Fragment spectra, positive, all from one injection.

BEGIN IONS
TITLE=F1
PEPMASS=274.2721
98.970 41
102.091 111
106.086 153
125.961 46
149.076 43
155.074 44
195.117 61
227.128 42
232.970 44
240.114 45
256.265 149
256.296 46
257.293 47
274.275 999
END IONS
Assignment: Precursor loses H2O to 256.265. Composition C16H36NO2+; not identified further. RT 5.3 min.

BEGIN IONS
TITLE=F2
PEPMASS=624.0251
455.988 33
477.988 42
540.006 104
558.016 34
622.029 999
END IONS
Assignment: Likely inorganic or metal-containing ion. A better scan would help confirm this. (p = 0.61). RT 5.3 min.

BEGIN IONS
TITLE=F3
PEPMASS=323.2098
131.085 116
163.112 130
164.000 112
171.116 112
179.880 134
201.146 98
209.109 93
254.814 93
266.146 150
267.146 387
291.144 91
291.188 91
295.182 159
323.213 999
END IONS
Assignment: Precursor loses C2H4 to 295.182, C4H8 to 267.146. Tentative composition C21H27N2O+. A better scan would help confirm this. RT 5.3 min.

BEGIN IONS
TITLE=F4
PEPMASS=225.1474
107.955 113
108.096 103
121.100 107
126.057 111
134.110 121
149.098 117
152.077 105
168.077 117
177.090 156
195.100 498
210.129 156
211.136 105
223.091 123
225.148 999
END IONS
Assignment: Assigned ions: 195.100 C11H15O3+, 177.090 C11H13O2+, 149.098 C10H13O+. Tentative composition C13H21O3+. RT 5.5 min.

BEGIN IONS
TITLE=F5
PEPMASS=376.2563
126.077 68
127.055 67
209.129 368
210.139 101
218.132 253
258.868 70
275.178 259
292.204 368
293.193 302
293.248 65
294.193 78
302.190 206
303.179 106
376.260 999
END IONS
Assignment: Tentative composition C21H34N3O3+. A better scan would help confirm this. RT 6.1 min.

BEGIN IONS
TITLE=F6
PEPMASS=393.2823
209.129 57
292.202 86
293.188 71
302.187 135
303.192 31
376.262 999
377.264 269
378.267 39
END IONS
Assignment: Assigned ions: 376.262 C21H34N3O3+, 292.202 C16H26N3O2+. [M+NH4]+ of C21H33N3O3; best candidate, uncertain: CC(C)(C)C(=O)Nc1cc(NC(=O)C(C)(C)C)cc(NC(=O)C(C)(C)C)c1. Class: Benzene and substituted derivatives. (p = 0.67). RT 6.1 min.
Structure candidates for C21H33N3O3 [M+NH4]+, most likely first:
CC(C)(C)C(=O)Nc1cc(NC(=O)C(C)(C)C)cc(NC(=O)C(C)(C)C)c1 (0.67)
N-[3,5-bis(2-methylbutanoylamino)phenyl]-2-methylbutanamide, CCC(C)C(=O)Nc1cc(NC(=O)C(C)CC)cc(NC(=O)C(C)CC)c1 (0.05)
other (0.28)

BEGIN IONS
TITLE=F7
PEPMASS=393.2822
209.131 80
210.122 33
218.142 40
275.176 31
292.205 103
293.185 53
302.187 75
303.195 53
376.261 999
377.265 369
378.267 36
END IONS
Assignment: Precursor loses NH3 to 376.261. Peaks explained: 376.261 C21H34N3O3+, 293.185 C16H25N2O3+, 292.205 C16H26N3O2+. [M+NH4]+ of C21H33N3O3; best candidate, uncertain: CC(C)(C)C(=O)Nc1cc(NC(=O)C(C)(C)C)cc(NC(=O)C(C)(C)C)c1. Class: Benzene and substituted derivatives. (p = 0.64). RT 6.1 min.
Structure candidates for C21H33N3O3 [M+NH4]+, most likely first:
CC(C)(C)C(=O)Nc1cc(NC(=O)C(C)(C)C)cc(NC(=O)C(C)(C)C)c1 (0.64)
N-[3,5-bis(2-methylbutanoylamino)phenyl]-2-methylbutanamide, CCC(C)C(=O)Nc1cc(NC(=O)C(C)CC)cc(NC(=O)C(C)CC)c1 (0.05)
other (0.31)

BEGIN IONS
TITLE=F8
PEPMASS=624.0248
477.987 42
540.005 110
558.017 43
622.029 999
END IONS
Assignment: Likely inorganic or metal-containing ion. A better scan would help confirm this. (p = 0.58). RT 6.3 min.

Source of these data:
Acquired on: impact
Preparation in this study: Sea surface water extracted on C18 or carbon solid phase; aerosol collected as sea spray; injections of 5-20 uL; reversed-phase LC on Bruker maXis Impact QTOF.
Extract: carbon solid-phase filter
Material: sea surface water
Method: injection 20 uL
Title: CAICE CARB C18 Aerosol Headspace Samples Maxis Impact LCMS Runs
Tags: CAICE
